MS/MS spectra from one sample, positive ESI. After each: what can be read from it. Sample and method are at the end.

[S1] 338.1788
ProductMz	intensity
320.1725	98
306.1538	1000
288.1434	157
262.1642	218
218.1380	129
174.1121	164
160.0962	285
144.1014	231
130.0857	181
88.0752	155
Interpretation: Low-mass fragments fit 174.1121 C8H16NO3+, 160.0962 C7H14NO3+, 144.1014 C7H14NO2+, 130.0857 C6H12NO2+, 88.0752 C4H10NO+. No formula scored well. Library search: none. Eluted at 0.6 min.

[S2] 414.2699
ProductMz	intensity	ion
414.2682	1000	precursor
396.2588	8
352.2315	25	C16H34NO7+ loss of C2H6O2
308.2054	54	C14H30NO6+ loss of C4H10O3
264.1796	113	C12H26NO5+ loss of C6H14O4
220.1535	138	C10H22NO4+ loss of C8H18O5
176.1274	97	C8H18NO3+
132.1013	61	C6H14NO2+
114.0908	24	C6H12NO+
88.0751	10	C4H10NO+
Interpretation: Ion C18H40NO9+, likely [M+H]+ of C18H39NO9; structure open. Eluted at 0.7 min.
Candidates for C18H39NO9 [M+H]+, with the chance of each: OCCOCCOCCNCCOCCOCCOCCOCCOCCO, p=19%; OCCOCCOCCN(CCOCCOCCO)CCOCCOCCO, p=11%; OCCOCCOCCOCCOCCN(CCOCCO)CCOCCO (in silico), p=3%; not listed, p=67%

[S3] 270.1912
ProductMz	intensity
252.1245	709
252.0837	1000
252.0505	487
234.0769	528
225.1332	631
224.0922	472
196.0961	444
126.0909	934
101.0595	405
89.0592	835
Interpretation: Precursor loses C2H7N to 225.1332. No formula scored well. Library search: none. Eluted at 1.1 min.

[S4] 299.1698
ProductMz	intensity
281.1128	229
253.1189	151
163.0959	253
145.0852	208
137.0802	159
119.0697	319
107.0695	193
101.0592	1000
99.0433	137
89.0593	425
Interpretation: Low-mass fragments fit 163.0959 C7H15O4+, 137.0802 C5H13O4+, 119.0697 C5H11O3+, 107.0695 C4H11O3+, 99.0433 C5H7O2+, 89.0593 C4H9O2+. Candidate ion formulas, none certain: C12H27O8+, score 0.43. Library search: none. Eluted at 1.5 min.

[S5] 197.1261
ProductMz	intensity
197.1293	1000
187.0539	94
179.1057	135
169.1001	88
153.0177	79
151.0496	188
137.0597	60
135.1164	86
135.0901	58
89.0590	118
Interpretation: Low-mass fragments fit 89.0590 C4H9O2+. No formula scored well. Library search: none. Eluted at 1.6 min.

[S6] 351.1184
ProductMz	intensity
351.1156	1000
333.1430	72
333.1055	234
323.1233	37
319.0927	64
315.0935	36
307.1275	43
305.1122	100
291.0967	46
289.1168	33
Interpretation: The ion is C16H19N2O7+. Another ion of the same compound would help confirm this. Eluted at 1.6 min.

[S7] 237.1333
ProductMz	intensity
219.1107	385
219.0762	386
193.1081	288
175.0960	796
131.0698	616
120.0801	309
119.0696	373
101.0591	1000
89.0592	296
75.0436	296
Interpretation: Low-mass fragments fit 131.0698 C6H11O3+, 120.0801 C8H10N+, 119.0696 C5H11O3+, 101.0591 C5H9O2+, 89.0592 C4H9O2+, 75.0436 C3H7O2+. Candidate ion formulas, none certain: C10H21O6+, score 0.40. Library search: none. Eluted at 1.7 min.

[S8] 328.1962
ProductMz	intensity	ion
310.1268	262
310.0906	228
265.1273	1000	C11H21O7+ loss of C2H9NO
163.0959	209	C7H15O4+ loss of C6H15NO4
151.0961	195	C6H15O4+ loss of C7H15NO4
133.0853	142	C6H13O3+ loss of C7H17NO5
131.0697	390	C6H11O3+ loss of C7H19NO5
103.0384	137	C4H7O3+
89.0593	145	C4H9O2+
88.0751	234
Interpretation: Best ion formula, uncertain: C13H30NO8+. Eluted at 1.8 min.

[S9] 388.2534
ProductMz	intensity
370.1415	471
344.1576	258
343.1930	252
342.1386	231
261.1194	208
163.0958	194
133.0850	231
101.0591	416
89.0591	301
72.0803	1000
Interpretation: Best ion formula, uncertain: C16H38NO9+. Eluted at 2.1 min.

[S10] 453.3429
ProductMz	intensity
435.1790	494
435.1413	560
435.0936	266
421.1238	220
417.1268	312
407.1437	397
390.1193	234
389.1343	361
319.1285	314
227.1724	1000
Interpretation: Best ion formula, uncertain: C24H45N4O4+. A better scan would help confirm this. Eluted at 2.2 min.

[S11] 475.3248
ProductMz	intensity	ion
249.1565	1000	C12H22N2NaO2+
Interpretation: Best ion formula, uncertain: C24H44N4NaO4+. Another ion of the same compound would help confirm this. Eluted at 2.2 min.

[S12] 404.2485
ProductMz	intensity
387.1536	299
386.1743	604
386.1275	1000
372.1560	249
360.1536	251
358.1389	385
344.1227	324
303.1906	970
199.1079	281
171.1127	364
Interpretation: Best ion formula, uncertain: C16H38NO10+. Another ion of the same compound would help confirm this. Eluted at 2.5 min.

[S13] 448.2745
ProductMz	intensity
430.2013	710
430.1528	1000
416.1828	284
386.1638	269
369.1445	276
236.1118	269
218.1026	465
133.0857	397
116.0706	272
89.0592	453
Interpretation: The ion is C18H42NO11+. A better scan would help confirm this. Eluted at 2.8 min.

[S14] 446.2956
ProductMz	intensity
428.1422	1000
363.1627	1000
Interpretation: The ion is C19H44NO10+. A better scan would help confirm this. Eluted at 3.1 min.

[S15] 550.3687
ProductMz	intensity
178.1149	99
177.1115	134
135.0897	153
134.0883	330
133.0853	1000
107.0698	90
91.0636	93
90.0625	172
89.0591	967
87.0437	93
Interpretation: Low-mass fragments fit 133.0853 C6H13O3+, 107.0698 C4H11O3+, 89.0591 C4H9O2+, 87.0437 C4H7O2+. No formula scored well. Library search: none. Eluted at 3.9 min.

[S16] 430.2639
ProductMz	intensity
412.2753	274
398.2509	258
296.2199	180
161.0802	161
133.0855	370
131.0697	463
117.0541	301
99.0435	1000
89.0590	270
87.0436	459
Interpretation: Low-mass fragments fit 161.0802 C7H13O4+, 133.0855 C6H13O3+, 131.0697 C6H11O3+, 117.0541 C5H9O3+, 99.0435 C5H7O2+, 89.0590 C4H9O2+, 87.0436 C4H7O2+. Candidate ion formulas, none certain: C18H40NO10+, score 0.35. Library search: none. Eluted at 4.2 min.

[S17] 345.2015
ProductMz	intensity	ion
168.0650	86	C8H10NO3+ loss of C8H19NO3
158.0807	42	C7H12NO3+ loss of C9H17NO3
146.1171	181	C7H16NO2+ loss of C9H13NO4
115.0941	41
114.0908	1000	C6H12NO+
Interpretation: Ion C16H29N2O6+, likely [M+H]+ of C16H28N2O6; structure open. Eluted at 4.9 min.
Candidates for C16H28N2O6 [M+H]+, with the chance of each: COC(=O)CCCCCNC(=O)C(=O)NCCCCCC(=O)OC (in silico), p=17%; not listed, p=83%

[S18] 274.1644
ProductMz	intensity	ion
242.1379	630	C12H20NO4+ loss of CH4O
228.1223	583	C11H18NO4+ loss of C2H6O
210.1118	1000	C11H16NO3+ loss of C2H8O2
182.1169	234	C10H16NO2+ loss of C3H8O3
146.1170	158	C7H16NO2+ loss of C6H8O3
129.0904	264	C7H13O2+ loss of C6H11NO3
129.0541	398	C6H9O3+ loss of C7H15NO2
114.0908	387	C6H12NO+ loss of C7H12O4
101.0592	149	C5H9O2+ loss of C8H15NO3
96.0802	219	C6H10N+ loss of C7H14O5
Interpretation: Tentatively 6-[(6-methoxy-6-oxohexyl)amino]-6-oxohexanoic acid, COC(=O)CCCCCNC(=O)CCCCC(=O)O or a related isomer (C13H23NO5, [M+H]+). Likely class: Fatty Acyls. Eluted at 5.0 min.
Candidates for C13H23NO5 [M+H]+, with the chance of each: COC(=O)CCCCCNC(=O)CCCC(=O)OC (in silico), p=11%; 6-[(6-methoxy-6-oxohexyl)amino]-6-oxohexanoic acid, COC(=O)CCCCCNC(=O)CCCCC(=O)O, p=4%; not listed, p=85%

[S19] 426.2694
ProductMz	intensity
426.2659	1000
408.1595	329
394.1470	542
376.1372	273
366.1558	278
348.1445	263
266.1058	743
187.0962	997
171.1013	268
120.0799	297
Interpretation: Low-mass fragments fit 171.1013 C9H15O3+, 120.0799 C8H10N+. No formula scored well. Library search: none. Eluted at 5.1 min.

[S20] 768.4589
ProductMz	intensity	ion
177.1113	50	C8H17O4+
161.0802	101	C7H13O4+
133.0853	297	C6H13O3+
117.0540	1000	C5H9O3+
89.0592	361	C4H9O2+
87.0435	110	C4H7O2+
59.0494	43	C3H7O+
Interpretation: Tentatively COC(=O)COCCOCCOCCOCCOCCOCCOCCOCCOCCOCCOCCOCCOCCOCCOCCO (C33H66O18, [M+NH4]+). Eluted at 5.1 min.
Candidates for C33H66O18 [M+NH4]+, with the chance of each: COC(=O)COCCOCCOCCOCCOCCOCCOCCOCCOCCOCCOCCOCCOCCOCCOCCO, p=52%; O=C(O)CCOCCOCCOCCOCCOCCOCCOCCOCCOCCOCCOCCOCCOCCOCCOCCO, p=9%; not listed, p=39%

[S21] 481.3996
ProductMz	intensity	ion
481.3974	1000	precursor
343.2660	35
342.2624	160	C19H36NO4+ loss of C9H17N
141.1462	67
140.1428	575	C9H18N+
123.1163	45	C9H15+
58.0648	89	C3H8N+
Interpretation: Ion C28H53N2O4+, likely [M+H]+ of C28H52N2O4; structure open. Eluted at 5.1 min.
Candidates for C28H52N2O4 [M+H]+, with the chance of each: Bis(2,2,6,6-tetramethyl-4-piperidyl)sebacate, CC1(C)CC(OC(=O)CCCCCCCCC(=O)OC2CC(C)(C)NC(C)(C)C2)CC(C)(C)N1, p=30%; CCCCCCCC(C(=O)OC1CC(C)(C)NC(C)(C)C1)C(=O)OC1CC(C)(C)NC(C)(C)C1, p=4%; not listed, p=66%

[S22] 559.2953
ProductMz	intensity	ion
541.1880	322
527.1912	267
387.1411	99
161.0950	161	C11H13O+
143.0703	137	C7H11O3+
133.0854	190	C6H13O3+
117.0541	1000	C5H9O3+
114.0906	139
89.0593	217	C4H9O2+
56.9785	103
Interpretation: Tentatively O=C(O)CCOCCOCCOCCOCCOCCOCCOCCOCCOCCOCCC(=O)O (C24H46O14, [M+H]+). Eluted at 5.2 min.
Candidates for C24H46O14 [M+H]+, with the chance of each: O=C(O)CCOCCOCCOCCOCCOCCOCCOCCOCCOCCOCCC(=O)O, p=68%; not listed, p=32%

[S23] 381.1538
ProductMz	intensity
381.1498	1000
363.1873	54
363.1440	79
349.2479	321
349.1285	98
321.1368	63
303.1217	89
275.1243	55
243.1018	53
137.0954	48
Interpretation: Low-mass fragments fit 137.0954 C9H13O+. No formula scored well. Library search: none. Eluted at 5.3 min.

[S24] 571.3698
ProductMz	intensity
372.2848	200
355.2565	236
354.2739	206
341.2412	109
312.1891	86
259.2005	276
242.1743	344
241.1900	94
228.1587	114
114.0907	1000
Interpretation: Low-mass fragments fit 114.0907 C6H12NO+. Candidate ion formulas, none certain: C28H51N4O8+, score 0.29. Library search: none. Eluted at 5.4 min.

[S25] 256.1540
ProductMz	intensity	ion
256.1532	170	precursor
236.0244	159
228.1586	564	C12H22NO3+ loss of CO
226.0409	163
224.1274	630	C12H18NO3+ loss of CH4O
208.0302	192
206.1168	505	C12H16NO2+ loss of CH6O2
129.0904	226	C7H13O2+ loss of C6H9NO2
114.0908	1000	C6H12NO+ loss of C7H10O3
96.0802	451	C6H10N+ loss of C7H12O4
Interpretation: Best ion formula, uncertain: C13H22NO4+. Eluted at 5.4 min.

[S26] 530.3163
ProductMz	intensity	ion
512.1930	128
494.2357	110
307.1651	97
187.1313	251	C10H19O3+
187.0957	1000	C9H15O4+
159.0638	338	C7H11O4+
155.0701	179	C8H11O3+
133.0860	132	C6H13O3+
117.0536	263	C5H9O3+
89.0594	210	C4H9O2+
Interpretation: Best ion formula, uncertain: C23H48NO12+. Eluted at 5.5 min.

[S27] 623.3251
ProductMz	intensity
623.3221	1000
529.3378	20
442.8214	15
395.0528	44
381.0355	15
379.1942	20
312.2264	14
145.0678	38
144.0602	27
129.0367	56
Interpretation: The ion is C27H52NaO14+. Another ion of the same compound would help confirm this. Eluted at 5.7 min.

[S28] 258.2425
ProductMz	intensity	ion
258.2420	1000	precursor
242.0357	14
238.0414	13
214.0407	23
158.1900	12	C10H24N+ loss of C5H8O2
101.0592	207	C5H9O2+ loss of C10H23N
Interpretation: Best ion formula, uncertain: C15H32NO2+. Eluted at 5.9 min.

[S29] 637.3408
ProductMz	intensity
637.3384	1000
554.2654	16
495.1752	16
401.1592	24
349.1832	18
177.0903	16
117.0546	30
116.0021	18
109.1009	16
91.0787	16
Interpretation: The ion is C28H54NaO14+. Another ion of the same compound would help confirm this. Eluted at 6.2 min.

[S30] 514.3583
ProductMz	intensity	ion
261.1697	200
217.1430	189	C11H21O4+
155.1061	1000	C9H15O2+
147.1168	225	C11H15+
143.1061	562	C8H15O2+
133.0853	493	C6H13O3+
129.0910	161	C7H13O2+
111.0801	415	C7H11O+
89.0592	510	C4H9O2+
83.0853	167	C6H11+
Interpretation: Best ion formula, uncertain: C24H52NO10+. The call may need more than this one scan. Eluted at 6.2 min.
Candidates for C24H48O10 [M+NH4]+, with the chance of each: CCCCCCCC(=O)OCCOCCOCCOCCOCCOCCOCCOCCO, p=29%; not listed, p=71%

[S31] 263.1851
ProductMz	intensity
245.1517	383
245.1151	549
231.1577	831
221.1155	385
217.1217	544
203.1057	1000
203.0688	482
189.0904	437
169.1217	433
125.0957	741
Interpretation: Precursor loses CH4O to 231.1577. No formula scored well. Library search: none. Eluted at 6.2 min.

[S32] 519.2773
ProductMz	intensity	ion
519.2756	1000	precursor
501.2119	10
487.1971	7
475.1871	9
459.1562	6
363.1580	7
231.0996	6	C14H15O3+
163.1100	7	C11H15O+
149.0951	7	C10H13O+
121.0637	7	C8H9O+
Interpretation: Ion C23H44NaO11+, likely [M+Na]+ of C23H44O11; structure open. Another ion of the same compound would help confirm this. Eluted at 6.5 min.

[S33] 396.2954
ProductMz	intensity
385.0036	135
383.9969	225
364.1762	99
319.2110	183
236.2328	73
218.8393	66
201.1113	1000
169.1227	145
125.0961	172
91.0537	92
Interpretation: Low-mass fragments fit 91.0537 C7H7+. Candidate ion formulas, none certain: C19H42NO7+, score 0.19. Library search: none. Eluted at 6.6 min.

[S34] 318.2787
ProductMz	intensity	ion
318.2776	1000	precursor
300.1608	11
286.1891	15
258.1118	9
226.2154	100	C14H28NO+ loss of C7H8
130.0940	11
129.0900	14
115.0940	21
114.0907	39	C6H12NO+
91.0536	36	C7H7+
Interpretation: Ion C21H36NO+, likely [M]+ of C21H36NO; structure open. A better scan would help confirm this. Eluted at 6.6 min.
Candidates for C21H36NO [M]+, with the chance of each: CC(=O)CCCCCCCCCC[N+](C)(C)Cc1ccccc1 (in silico), p=21%; not listed, p=79%

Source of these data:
Source given for the study: environmental samples
Mass spectrometer: LTQ Orbitrap Elite
Latitude and longitude as deposited: 32.54 N, 117.13 W
Site: Border Field
Extract: PPL solid-phase extraction
Material: seawater or river water
Method: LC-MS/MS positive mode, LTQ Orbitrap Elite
Setting: surf zone
Project: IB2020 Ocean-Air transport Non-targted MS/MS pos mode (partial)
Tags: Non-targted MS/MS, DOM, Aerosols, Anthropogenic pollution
